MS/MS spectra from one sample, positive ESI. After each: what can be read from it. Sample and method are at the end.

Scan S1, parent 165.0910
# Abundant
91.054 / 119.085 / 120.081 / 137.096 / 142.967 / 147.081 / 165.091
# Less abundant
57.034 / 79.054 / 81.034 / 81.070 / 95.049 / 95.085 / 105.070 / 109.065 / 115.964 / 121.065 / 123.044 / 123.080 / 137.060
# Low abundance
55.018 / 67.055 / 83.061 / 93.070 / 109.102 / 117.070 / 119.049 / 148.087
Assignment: Neutral losses: H2O to 147.081, CO to 137.096, CH2O2 to 119.085, C2H4O2 to 105.070. Low-mass fragments fit 137.096 C9H13O+, 123.080 C8H11O+, 123.044 C7H7O2+, 121.065 C8H9O+, 120.081 C8H10N+, 119.085 C9H11+, 109.065 C7H9O+, 105.070 C8H9+, 95.085 C7H11+, 95.049 C6H7O+, 91.054 C7H7+, 81.070 C6H9+, 81.034 C5H5O+, 79.054 C6H7+, 57.034 C3H5O+. Formula: undetermined. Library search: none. It comes off at 179 s.

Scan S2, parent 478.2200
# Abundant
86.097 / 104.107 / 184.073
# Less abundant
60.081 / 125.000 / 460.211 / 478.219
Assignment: Low-mass fragments fit 104.107 C5H14NO+, 86.097 C5H12N+, 60.081 C3H10N+. Formula: undetermined. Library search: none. It comes off at 173 s.

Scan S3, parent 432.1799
# Abundant
76.022 [C2H6NS+] / 125.096 [C8H13O+] / 157.068 [C8H13OS+] / 162.022 [C5H8NO3S+] / 179.048 [C5H11N2O3S+] / 200.110 [C10H18NOS+] / 285.126 [C13H21N2O3S+ loss of C5H9NO4]
# Less abundant
55.018 [C3H3O+] / 81.070 [C6H9+] / 84.045 [C4H6NO+] / 95.086 [C7H11+] / 107.086 [C8H11+] / 129.066 [C5H9N2O2+] / 130.050 [C5H8NO3+] / 139.058 [C8H11S+] / 165.074 [C10H13S+] / 182.100 [C10H16NS+] / 233.060 / 286.131 / 357.148 [C16H25N2O5S+ loss of C2H5NO2]
# Low abundance
69.070 / 79.054 / 83.049 / 86.097 / 116.016 [C4H6NOS+] / 124.112 / 144.011 [C5H6NO2S+] / 183.084
Assignment: Ion C18H30N3O7S+, likely [M+H]+ of C18H29N3O7S; structure open. Likely class: Carboxylic acids and derivatives. (p = 0.88). It comes off at 175 s.

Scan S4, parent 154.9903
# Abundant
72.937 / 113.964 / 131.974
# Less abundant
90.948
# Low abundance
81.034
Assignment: Reads as inorganic or metal-containing ion. (p = 0.80). It comes off at 185 s.

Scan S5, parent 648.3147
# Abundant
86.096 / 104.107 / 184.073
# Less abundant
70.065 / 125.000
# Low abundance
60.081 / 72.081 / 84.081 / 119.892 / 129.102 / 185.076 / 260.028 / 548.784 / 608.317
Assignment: Low-mass fragments fit 104.107 C5H14NO+, 86.096 C5H12N+, 70.065 C4H8N+. Formula: undetermined. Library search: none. It comes off at 181 s.

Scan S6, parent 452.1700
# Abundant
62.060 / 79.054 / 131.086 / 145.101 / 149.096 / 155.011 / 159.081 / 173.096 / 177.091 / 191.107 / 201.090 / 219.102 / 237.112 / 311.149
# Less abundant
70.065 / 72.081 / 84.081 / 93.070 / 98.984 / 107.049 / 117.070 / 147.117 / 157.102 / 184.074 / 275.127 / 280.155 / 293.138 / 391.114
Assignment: Low-mass fragments fit 157.102 C12H13+, 147.117 C11H15+, 145.101 C11H13+, 131.086 C10H11+, 117.070 C9H9+, 107.049 C7H7O+, 93.070 C7H9+, 84.081 C5H10N+, 79.054 C6H7+, 72.081 C4H10N+, 70.065 C4H8N+, 62.060 C2H8NO+. Formula: undetermined. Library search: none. It comes off at 178 s.

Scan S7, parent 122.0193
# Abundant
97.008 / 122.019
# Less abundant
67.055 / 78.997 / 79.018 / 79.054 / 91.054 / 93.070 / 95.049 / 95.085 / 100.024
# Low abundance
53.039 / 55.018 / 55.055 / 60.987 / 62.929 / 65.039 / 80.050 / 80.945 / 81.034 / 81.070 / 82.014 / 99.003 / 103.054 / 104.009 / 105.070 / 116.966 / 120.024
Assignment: Neutral losses: H2O to 104.009. Formula: undetermined. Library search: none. It comes off at 183 s.

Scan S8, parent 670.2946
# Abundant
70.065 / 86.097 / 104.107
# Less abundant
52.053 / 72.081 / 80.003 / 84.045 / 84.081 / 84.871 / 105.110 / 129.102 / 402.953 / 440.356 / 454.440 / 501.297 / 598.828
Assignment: Low-mass fragments fit 104.107 C5H14NO+, 86.097 C5H12N+, 84.081 C5H10N+, 84.045 C4H6NO+, 72.081 C4H10N+, 70.065 C4H8N+. Formula: undetermined. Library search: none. It comes off at 182 s.

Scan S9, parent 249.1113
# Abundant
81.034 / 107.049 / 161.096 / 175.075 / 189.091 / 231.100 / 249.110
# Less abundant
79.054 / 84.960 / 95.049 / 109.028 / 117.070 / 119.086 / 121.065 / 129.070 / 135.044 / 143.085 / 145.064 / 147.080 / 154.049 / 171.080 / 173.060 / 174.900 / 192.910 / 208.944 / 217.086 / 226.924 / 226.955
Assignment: Neutral losses: H2O to 231.100, CH4O to 217.086, C2H4O2 to 189.091, C5H8O4 to 117.070. Tentative formulas, best first: C14H17O4+ (score 0.89, explains 73%). Assuming C14H17O4+: assigned ions: 217.086 C13H13O3+, 189.091 C12H13O2+, 175.075 C11H11O2+, 173.060 C11H9O2+, 171.080 C12H11O+, 161.096 C11H13O+, 147.080 C10H11O+, 145.064 C10H9O+, 143.085 C11H11+, 135.044 C8H7O2+, 129.070 C10H9+, 121.065 C8H9O+, 119.086 C9H11+, 117.070 C9H9+, 109.028 C6H5O2+, 107.049 C7H7O+, 95.049 C6H7O+, 81.034 C5H5O+, 79.054 C6H7+. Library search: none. It comes off at 173 s.

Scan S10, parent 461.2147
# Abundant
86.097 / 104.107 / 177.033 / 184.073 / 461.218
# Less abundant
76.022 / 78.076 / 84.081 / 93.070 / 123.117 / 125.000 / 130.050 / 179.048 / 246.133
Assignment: Low-mass fragments fit 130.050 C5H8NO3+, 123.117 C9H15+, 104.107 C5H14NO+, 93.070 C7H9+, 86.097 C5H12N+, 84.081 C5H10N+. Tentative formulas, best first: C19H34N4O7P+ (score 0.14, explains 91%). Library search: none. It comes off at 177 s.

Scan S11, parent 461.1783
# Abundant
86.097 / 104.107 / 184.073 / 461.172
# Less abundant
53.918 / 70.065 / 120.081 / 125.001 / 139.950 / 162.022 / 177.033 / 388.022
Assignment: Low-mass fragments fit 120.081 C8H10N+, 104.107 C5H14NO+, 86.097 C5H12N+, 70.065 C4H8N+. Formula: undetermined. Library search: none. It comes off at 178 s.

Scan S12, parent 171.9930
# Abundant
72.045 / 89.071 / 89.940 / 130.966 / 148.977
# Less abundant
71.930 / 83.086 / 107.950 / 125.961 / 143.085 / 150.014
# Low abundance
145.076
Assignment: Reads as inorganic or metal-containing ion. (p = 0.80). It comes off at 176 s.

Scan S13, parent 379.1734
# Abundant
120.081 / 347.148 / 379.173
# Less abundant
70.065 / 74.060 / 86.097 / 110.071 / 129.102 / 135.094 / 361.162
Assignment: Neutral losses: CH4O to 347.148. Low-mass fragments fit 129.102 C6H13N2O+, 120.081 C8H10N+, 110.071 C5H8N3+, 86.097 C5H12N+, 74.060 C3H8NO+, 70.065 C4H8N+. Formula: undetermined. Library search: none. It comes off at 174 s.

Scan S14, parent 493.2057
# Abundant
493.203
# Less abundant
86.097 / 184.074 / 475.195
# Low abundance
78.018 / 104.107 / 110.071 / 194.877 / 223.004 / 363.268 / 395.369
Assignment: Neutral losses: H2O to 475.195. Low-mass fragments fit 110.071 C5H8N3+, 104.107 C5H14NO+, 86.097 C5H12N+. Tentative formulas, best first: C19H34N4O9P+ (score 0.31, explains 74%); C24H28F3N4O4+ (score 0.22, explains 74%); C24H30N4NaO6+ (score 0.21, explains 74%). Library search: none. It comes off at 177 s.

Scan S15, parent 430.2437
# Abundant
123.117 [C9H15+] / 159.065 [C7H11O4+] / 216.123 [C10H18NO4+]
# Less abundant
81.070 [C6H9+] / 84.081 [C5H10N+ tetrahydropyridinium (piperidine type)] / 99.044 [C5H7O2+] / 102.091 [C5H12NO+] / 115.039 [C5H7O3+] / 430.243 [precursor]
# Low abundance
176.092 [C7H14NO4+] / 217.127 / 242.139
Assignment: [M+H]+ of C21H35NO8, probably COC(=O)CCC(=O)OCCN1C(C)(C)CC(OC(=O)CCC(=O)OC)CC1(C)C. Likely class: Carboxylic acids and derivatives. (p = 0.78). It comes off at 185 s.
Structure candidates for C21H35NO8 [M+H]+, most likely first: COC(=O)CCC(=O)OCCN1C(C)(C)CC(OC(=O)CCC(=O)OC)CC1(C)C, p=78%; not listed, p=22%

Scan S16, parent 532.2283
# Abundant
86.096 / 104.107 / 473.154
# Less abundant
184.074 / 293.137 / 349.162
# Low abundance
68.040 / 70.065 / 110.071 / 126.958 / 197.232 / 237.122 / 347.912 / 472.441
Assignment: Neutral losses: C3H9N to 473.154. Low-mass fragments fit 104.107 C5H14NO+, 86.096 C5H12N+. Tentative formulas, best first: C26H34N3O9+ (score 0.20, explains 77%). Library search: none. It comes off at 179 s.

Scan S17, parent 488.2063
# Abundant
76.022 [C2H6NS+] / 111.044 [C6H7O2+] / 115.021 [C5H7OS+] / 145.061 [C5H9N2O3+] / 162.022 [C5H8NO3S+] / 163.112 [C11H15O+] / 179.049 / 213.094 [C11H17O2S+] / 233.059 / 323.144 / 341.153 [C16H25N2O4S+ loss of C5H9NO4] / 413.174 [C19H29N2O6S+ loss of C2H5NO2]
# Less abundant
69.070 [C5H9+] / 77.006 [C2H5OS+] / 83.049 [C5H7O+] / 86.097 [C5H12N+] / 95.049 [C6H7O+] / 110.071 [C5H8N3+] / 129.066 [C5H9N2O2+] / 144.011 [C5H6NO2S+] / 181.123 [C11H17O2+] / 189.033 / 238.125 [C13H20NOS+] / 308.088 [C13H14N3O6+ loss of C8H20O2S] / 359.161 [C19H23N2O5+ loss of C2H11NO3S]
# Low abundance
70.029 [C3H4NO+] / 70.066 [C4H8N+] / 104.107 [C5H14NO+]
Assignment: Tentative composition C21H34N3O8S+. (p = 0.58). It comes off at 183 s.

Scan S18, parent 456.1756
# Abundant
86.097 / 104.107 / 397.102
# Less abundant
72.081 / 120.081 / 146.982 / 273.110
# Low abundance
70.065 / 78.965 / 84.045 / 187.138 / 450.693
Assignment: Neutral losses: C3H9N to 397.102. Tentative formulas, best first: C23H26N3O7+ (score 0.64, explains 81%). Top candidate: [M+H]+ of C23H25N3O7. Assuming C23H26N3O7+: fragments: 397.102 C20H17N2O7+, 120.081 C8H10N+, 104.107 C5H14NO+, 86.097 C5H12N+, 72.081 C4H10N+, 70.065 C4H8N+. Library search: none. It comes off at 180 s.

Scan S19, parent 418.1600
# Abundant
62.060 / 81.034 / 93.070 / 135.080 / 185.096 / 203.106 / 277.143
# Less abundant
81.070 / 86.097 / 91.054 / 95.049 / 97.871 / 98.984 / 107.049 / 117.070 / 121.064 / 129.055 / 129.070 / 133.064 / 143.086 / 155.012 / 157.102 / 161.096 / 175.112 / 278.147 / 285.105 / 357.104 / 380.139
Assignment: Tentative formulas, best first: C20H24N3O7+ (score 0.62, explains 100%). Top candidate: [M+H]+ of C20H23N3O7. Assuming C20H24N3O7+: assigned ions: 277.143 C16H21O4+, 203.106 C13H15O2+, 185.096 C13H13O+, 175.112 C12H15O+, 161.096 C11H13O+, 157.102 C12H13+, 143.086 C11H11+, 135.080 C9H11O+, 133.064 C9H9O+, 129.070 C10H9+, 129.055 C6H9O3+, 121.064 C8H9O+, 117.070 C9H9+, 107.049 C7H7O+, 95.049 C6H7O+, 93.070 C7H9+, 91.054 C7H7+, 86.097 C5H12N+, 81.070 C6H9+, 81.034 C5H5O+, 62.060 C2H8NO+. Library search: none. It comes off at 176 s.

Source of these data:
Source: Mus musculus
Mass spectrometer: Q Exactive
Preparation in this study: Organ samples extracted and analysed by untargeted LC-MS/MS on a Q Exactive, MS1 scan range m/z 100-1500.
Sex: female
Material: heart
Study: ABX 3D Mouse Plates 22-28
